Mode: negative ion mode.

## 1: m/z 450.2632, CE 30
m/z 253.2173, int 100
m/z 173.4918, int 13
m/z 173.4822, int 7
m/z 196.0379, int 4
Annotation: Probably LPE 16:1, C21H42NO7P, as [M-H]-. RT 2.3 min.
Peaks: 196.0379 = C5H11NO5P-; 253.2173 = C16H29O2- loss of C5H12NO5P

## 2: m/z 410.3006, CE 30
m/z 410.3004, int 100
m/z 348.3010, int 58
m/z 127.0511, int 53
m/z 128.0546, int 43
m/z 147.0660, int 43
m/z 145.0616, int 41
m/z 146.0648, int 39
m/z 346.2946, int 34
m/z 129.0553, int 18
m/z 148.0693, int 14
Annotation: Unknown. RT 2.5 min.

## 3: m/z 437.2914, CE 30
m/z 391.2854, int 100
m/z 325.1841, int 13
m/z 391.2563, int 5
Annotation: The ion is C25H41O6-. A better scan would help confirm this. RT 2.1 min.
Peaks: 391.2854 = C24H39O4- loss of CH2O2

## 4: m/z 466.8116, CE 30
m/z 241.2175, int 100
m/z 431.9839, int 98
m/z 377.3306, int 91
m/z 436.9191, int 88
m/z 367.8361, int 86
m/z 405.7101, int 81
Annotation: Likely inorganic or metal-containing ion. RT 2.2 min.

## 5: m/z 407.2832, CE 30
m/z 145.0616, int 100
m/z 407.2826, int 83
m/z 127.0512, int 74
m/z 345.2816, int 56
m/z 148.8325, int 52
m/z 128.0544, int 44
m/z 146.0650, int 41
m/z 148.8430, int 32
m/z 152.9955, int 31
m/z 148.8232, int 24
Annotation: Tentative composition C23H37N2O4-. What was isolated is the M+2 isotope of that ion. RT 1.9 min.

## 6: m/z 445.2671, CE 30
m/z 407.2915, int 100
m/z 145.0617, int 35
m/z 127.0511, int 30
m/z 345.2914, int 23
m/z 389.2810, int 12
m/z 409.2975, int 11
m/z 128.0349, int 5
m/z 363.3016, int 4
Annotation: No annotation. RT 2.5 min.

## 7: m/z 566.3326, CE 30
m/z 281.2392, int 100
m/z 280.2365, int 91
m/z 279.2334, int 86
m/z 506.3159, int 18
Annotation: Probably LPC 18:2, C26H50NO7P, as [M+HCOO]-. What was isolated is the M+2 isotope of that ion. RT 2.3 min.

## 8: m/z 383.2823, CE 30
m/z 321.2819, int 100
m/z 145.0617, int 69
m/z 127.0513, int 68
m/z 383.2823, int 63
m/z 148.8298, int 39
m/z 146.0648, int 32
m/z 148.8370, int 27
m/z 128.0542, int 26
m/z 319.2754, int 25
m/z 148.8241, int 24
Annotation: Tentative composition C21H37N2O4-. What was isolated is the M+2 isotope of that ion. RT 2.2 min.

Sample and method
Organism or sample type: Helicoverpa armigera
MS platform: Thermo Fusion Tribrid Orbitrap
This injection: time: late response (48 h); treatment: artificial diet with rCanPI-7 protease inhibitor; material: whole larvae; method: negative mode; medium: artificial diet; sample source: Late
Study: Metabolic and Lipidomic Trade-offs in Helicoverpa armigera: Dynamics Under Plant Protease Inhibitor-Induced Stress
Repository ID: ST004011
